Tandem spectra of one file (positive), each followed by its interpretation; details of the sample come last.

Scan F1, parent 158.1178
55.9346:27 56.0497:44[C3H6N+] 69.0698:22[C5H9+ loss of C3H7NO2] 86.0963:38[C5H12N+ loss of C3H4O2] 102.0549:24[C4H8NO2+ loss of C4H8] 112.1120:100[C7H14N+ loss of CH2O2] 128.9507:19 135.9453:12 146.9613:11 158.1174:19[precursor]
Result: C8H16NO2+; most likely C8H15NO2 as [M+H]+. No structure assigned. Estimated probability 0.84. Observed at 3.6 min.

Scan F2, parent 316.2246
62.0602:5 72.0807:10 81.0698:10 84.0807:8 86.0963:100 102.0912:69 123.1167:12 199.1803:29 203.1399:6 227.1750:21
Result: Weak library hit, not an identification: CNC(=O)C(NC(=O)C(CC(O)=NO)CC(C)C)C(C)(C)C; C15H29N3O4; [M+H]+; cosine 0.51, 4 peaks. Formula: undetermined. Small ions: 123.1167 C9H15+, 102.0912 C5H12NO+, 86.0963 C5H12N+, 84.0807 C5H10N+, 81.0698 C6H9+, 72.0807 C4H10N+. Often a marker: 86.0963 (leucine or isoleucine immonium); isomers are possible. Observed at 3.6 min.

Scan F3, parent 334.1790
70.0651:33[C4H8N+] 84.0442:10[C4H6NO+] 86.0963:100[C5H12N+] 146.0600:15[C9H8NO+] 150.0580:20 157.1334:43[C8H17N2O+] 185.1285:22[C9H17N2O2+] 188.0704:35[C11H10NO2+] 205.0969:9[C11H13N2O2+] 263.1385:10[C14H19N2O3+ loss of C3H5NO]
Result: Ion formula probably C17H24N3O4+. Estimated probability 0.72. Observed at 3.7 min.

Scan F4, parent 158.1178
55.9346:25 56.0497:44[C3H6N+] 69.0699:20[C5H9+ loss of C3H7NO2] 72.9370:11 86.0964:41[C5H12N+ loss of C3H4O2] 102.0549:24[C4H8NO2+ loss of C4H8] 112.1120:100[C7H14N+ loss of CH2O2] 128.9506:20 146.9615:10 158.1174:17[precursor]
Result: C8H16NO2+; most likely C8H15NO2 as [M+H]+. No structure assigned. Estimated probability 0.84. Observed at 3.7 min.

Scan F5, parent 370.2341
70.0651:8[C4H8N+] 83.0603:9[C4H7N2+] 86.0962:5[C5H12N+] 95.0605:14[C5H7N2+] 110.0712:100[C5H8N3+] 112.0870:4[C5H10N3+] 156.0767:21[C6H10N3O2+] 324.2262:15 370.2332:83[precursor]
Result: Ion formula probably C18H32N3O5+. Class: Carboxylic acids and derivatives. Estimated probability 0.84. Observed at 3.8 min.

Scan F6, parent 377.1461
57.0338:10[C3H5O+] 69.0335:16[C4H5O+] 70.0651:59[C4H8N+] 86.0964:17[C5H12N+] 104.0529:10 172.0867:26[C10H10N3+] 195.0871:11 216.0770:13[C11H10N3O2+] 243.0873:71[C12H11N4O2+ (piece *n1c2nc(=O)[nH]c(=O)c-2nc2cc(C)c(C)cc21)] 377.1451:100[precursor]
Result: [M+H]+ of C17H20N4O6, probably Riboflavin, Cc1cc2nc3c(=O)[nH]c(=O)nc-3n(CC(O)C(O)C(O)CO)c2cc1C. Class: Pteridines and derivatives. Estimated probability 0.86. Observed at 3.8 min.
Candidates for C17H20N4O6 [M+H]+, with the chance of each: Riboflavin, Cc1cc2nc3c(=O)[nH]c(=O)nc-3n(CC(O)C(O)C(O)CO)c2cc1C 86%; not listed 14%

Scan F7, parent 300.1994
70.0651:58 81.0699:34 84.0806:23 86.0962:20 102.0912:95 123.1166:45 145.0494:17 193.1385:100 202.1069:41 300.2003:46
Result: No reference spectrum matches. Formula: undetermined. Small ions: 123.1166 C9H15+, 102.0912 C5H12NO+, 86.0962 C5H12N+, 84.0806 C5H10N+, 81.0699 C6H9+, 70.0651 C4H8N+. Often a marker: 86.0962 (leucine or isoleucine immonium), 84.0806 (lysine or pipecolate immonium), 70.0651 (proline immonium); isomers are possible. Observed at 3.8 min.

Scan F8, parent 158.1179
55.9346:20 56.0497:48[C3H6N+] 69.0699:21[C5H9+ loss of C3H7NO2] 70.0651:14[C4H8N+ loss of C4H8O2] 86.0963:40[C5H12N+ loss of C3H4O2] 102.0549:21[C4H8NO2+ loss of C4H8] 112.1120:100[C7H14N+ loss of CH2O2] 128.9506:16 130.1227:10[C7H16NO+ loss of CO] 158.1174:24[precursor]
Result: C8H16NO2+; most likely C8H15NO2 as [M+H]+. No structure assigned. Estimated probability 0.85. Observed at 3.8 min.
Candidates for C8H15NO2 [M+H]+, with the chance of each: 2-methyl-4-(2-methylpropyl)-1,3-oxazolidin-5-one, CC(C)CC1NC(C)OC1=O 8%; 2-(ethenylamino)-4-methylpentanoic acid, C=CNC(CC(C)C)C(=O)O 5%; not listed 87%

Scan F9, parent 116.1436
70.0651:10 74.0963:42[C4H12N+ loss of C3H6] 116.1433:100[precursor]
Result: C7H18N+; most likely C7H17N as [M+H]+. No structure assigned. Estimated probability 0.88. Observed at 3.8 min.

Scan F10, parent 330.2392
55.0545:8[C4H7+] 70.0651:7[C4H8N+] 72.0807:100[C4H10N+] 86.0963:76[C5H12N+] 171.1491:11[C9H19N2O+] 185.1647:41[C10H21N2O+] 199.1436:9[C10H19N2O2+] 213.1596:33[C11H21N2O2+] 231.1701:9[C11H23N2O3+ loss of C5H9NO]
Result: [M+H]+ of C16H31N3O4; a weak lead is Val-Val-Ile, CCC(C)C(NC(=O)C(NC(=O)C(N)C(C)C)C(C)C)C(=O)O or something close to it. Class: Polypeptides. Estimated probability 0.53. Observed at 3.9 min.
Candidates for C16H31N3O4 [M+H]+, with the chance of each: Val-Val-Ile, CCC(C)C(NC(=O)C(NC(=O)C(N)C(C)C)C(C)C)C(=O)O 21%; Val-Ile-Val, CCC(C)C(NC(=O)C(N)C(C)C)C(=O)NC(C(=O)O)C(C)C 13%; not listed 66%

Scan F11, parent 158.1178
55.9346:21 56.0497:45[C3H6N+] 69.0699:18[C5H9+ loss of C3H7NO2] 70.0650:8[C4H8N+ loss of C4H8O2] 86.0963:45[C5H12N+ loss of C3H4O2] 102.0549:22[C4H8NO2+ loss of C4H8] 112.1120:100[C7H14N+ loss of CH2O2] 128.9507:15 135.9451:8 158.1176:24[precursor]
Result: C8H16NO2+; most likely C8H15NO2 as [M+H]+. No structure assigned. Estimated probability 0.86. Observed at 3.9 min.
Candidates for C8H15NO2 [M+H]+, with the chance of each: 2-methyl-4-(2-methylpropyl)-1,3-oxazolidin-5-one, CC(C)CC1NC(C)OC1=O 8%; 2-(ethenylamino)-4-methylpentanoic acid, C=CNC(CC(C)C)C(=O)O 5%; not listed 87%

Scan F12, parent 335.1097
56.0497:12[C3H6N+] 61.0108:20[C2H5S+] 70.0651:8[C4H8N+] 86.0962:9[C5H12N+] 87.0261:7[C4H7S+] 94.0653:11[C6H8N+] 104.0528:15[C4H10NS+] 133.0318:17[C5H9O2S+] 241.0996:8[C11H17N2O2S+ loss of C2H6O2S] 335.1088:100[precursor]
Result: Ion formula probably C13H23N2O4S2+. Class: Carboxylic acids and derivatives. Estimated probability 0.70. Observed at 3.9 min.
Candidates for C13H22N2O4S2 [M+H]+, with the chance of each: CSCCC(N=CCC=NC(CCSC)C(=O)O)C(=O)O (in silico) 20%; not listed 80%

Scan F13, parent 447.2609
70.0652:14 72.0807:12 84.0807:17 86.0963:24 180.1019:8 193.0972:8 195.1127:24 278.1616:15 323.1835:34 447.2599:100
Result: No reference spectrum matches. Ranked ion formulas (unconfirmed): C23H35N4O5+ 0.10. Small ions: 86.0963 C5H12N+, 84.0807 C5H10N+, 72.0807 C4H10N+, 70.0652 C4H8N+. Often a marker: 86.0963 (leucine or isoleucine immonium), 84.0807 (lysine or pipecolate immonium), 70.0652 (proline immonium); isomers are possible. Observed at 3.9 min.

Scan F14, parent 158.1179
55.9346:17 56.0497:43[C3H6N+] 69.0700:20[C5H9+ loss of C3H7NO2] 70.0651:10[C4H8N+ loss of C4H8O2] 86.0963:41[C5H12N+ loss of C3H4O2] 102.0549:24[C4H8NO2+ loss of C4H8] 112.1120:100[C7H14N+ loss of CH2O2] 128.9504:12 130.1225:9[C7H16NO+ loss of CO] 158.1173:23[precursor]
Result: C8H16NO2+; most likely C8H15NO2 as [M+H]+. No structure assigned. Estimated probability 0.86. Observed at 3.9 min.
Candidates for C8H15NO2 [M+H]+, with the chance of each: 2-methyl-4-(2-methylpropyl)-1,3-oxazolidin-5-one, CC(C)CC1NC(C)OC1=O 8%; 2-(ethenylamino)-4-methylpentanoic acid, C=CNC(CC(C)C)C(=O)O 5%; not listed 87%

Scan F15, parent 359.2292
69.0699:9[C5H9+] 72.0807:7[C4H10N+] 86.0963:100[C5H12N+] 87.0551:10[C3H7N2O+] 98.0236:8[C4H4NO2+] 141.1020:16[C7H13N2O+] 155.1180:19[C8H15N2O+] 183.1128:14[C9H15N2O2+] 200.1393:59[C9H18N3O2+] 228.1340:27[C10H18N3O3+]
Result: [M+H]+ of C16H30N4O5; a weak lead is Asn-Leu-Ile, CCC(C)C(NC(=O)C(CC(C)C)NC(=O)C(N)CC(N)=O)C(=O)O or something close to it. Class: Polypeptides. Estimated probability 0.52. Observed at 3.9 min.
Candidates for C16H30N4O5 [M+H]+, with the chance of each: Asn-Ile-Ile, CCC(C)C(NC(=O)C(NC(=O)C(N)CC(N)=O)C(C)CC)C(=O)O 10%; Asn-Ile-Leu, CCC(C)C(NC(=O)C(N)CC(N)=O)C(=O)NC(CC(C)C)C(=O)O 4%; Asn-Leu-Ile, CCC(C)C(NC(=O)C(CC(C)C)NC(=O)C(N)CC(N)=O)C(=O)O 4%; not listed 82%

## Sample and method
Organism or sample type: Mus musculus
Acquired on: Q Exactive
Study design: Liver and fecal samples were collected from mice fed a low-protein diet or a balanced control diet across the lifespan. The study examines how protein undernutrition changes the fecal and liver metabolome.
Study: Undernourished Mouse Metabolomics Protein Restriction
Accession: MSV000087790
